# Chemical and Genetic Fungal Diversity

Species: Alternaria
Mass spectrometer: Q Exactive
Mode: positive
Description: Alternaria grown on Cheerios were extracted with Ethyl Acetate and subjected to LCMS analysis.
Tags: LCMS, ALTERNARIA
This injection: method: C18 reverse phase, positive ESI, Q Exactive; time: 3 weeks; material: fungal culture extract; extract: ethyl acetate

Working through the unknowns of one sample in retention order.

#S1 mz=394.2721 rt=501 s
strong (>30%): 182.1172 [C10H16NO2+] 394.2728 [C26H36NO2+ (precursor)]
medium (5-30%): 143.0853 [C11H11+] 170.1172 [C9H16NO2+] 183.1202 213.1633 [C16H21+] 225.1632 [C17H21+]
weak (<5%): 168.1015 [C9H14NO2+] 196.1330 [C11H18NO2+] 199.1477 [C15H19+]
Interpretation: Tentative composition C26H36NO2+.

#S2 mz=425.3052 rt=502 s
strong (>30%): 69.0699 [C5H9+] 425.2997 [C28H41O3+ (precursor)]
medium (5-30%): 57.0701 [C4H9+] 81.0698 [C6H9+] 83.0854 [C6H11+] 95.0854 [C7H11+] 158.0598 189.0908 [C12H13O2+] 265.1585 [C19H21O+] 283.1693 [C19H23O2+]
Interpretation: Composition C28H41O3+; not identified further. A better scan would help confirm this.

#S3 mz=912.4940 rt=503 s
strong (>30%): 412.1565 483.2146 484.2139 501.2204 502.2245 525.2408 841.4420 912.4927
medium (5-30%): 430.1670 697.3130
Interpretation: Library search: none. Formula: undetermined.
